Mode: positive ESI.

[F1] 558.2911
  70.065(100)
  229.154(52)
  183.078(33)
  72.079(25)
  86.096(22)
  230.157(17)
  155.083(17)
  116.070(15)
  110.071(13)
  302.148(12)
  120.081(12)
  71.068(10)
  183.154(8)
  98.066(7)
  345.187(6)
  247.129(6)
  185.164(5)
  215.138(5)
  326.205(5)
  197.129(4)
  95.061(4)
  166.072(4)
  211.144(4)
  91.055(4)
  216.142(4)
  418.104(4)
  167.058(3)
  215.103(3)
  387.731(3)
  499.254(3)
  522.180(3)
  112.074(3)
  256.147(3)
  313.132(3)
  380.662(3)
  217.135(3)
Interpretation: Best ion formula, uncertain: C28H40N5O7+. Estimated probability 0.51. Retention 620 s.
Assigned peaks: 70.065 C4H8N+ | 86.096 C5H12N+ | 95.061 C5H7N2+ | 110.071 C5H8N3+ | 116.070 C5H10NO2+ | 120.081 C8H10N+ | 155.083 C7H11N2O2+ | 166.072 C6H8N5O+ | 197.129 C10H17N2O2+ | 211.144 C11H19N2O2+ | 229.154 C11H21N2O3+ | 247.129 C10H19N2O5+ | 302.148 C13H22N2O6+•

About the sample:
Organism: Pseudomonas aeruginosa
Instrument: timsTOF Pro
Preparation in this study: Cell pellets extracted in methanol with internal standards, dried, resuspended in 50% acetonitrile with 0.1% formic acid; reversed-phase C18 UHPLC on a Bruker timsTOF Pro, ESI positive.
Sample: method: reversed-phase C18 LC-MS, ESI positive, timsTOF Pro; medium: LB medium; material: bacterial cell pellet; extract: methanol; strain: isolate Psae1439; time: grown to OD600 about 2
Title: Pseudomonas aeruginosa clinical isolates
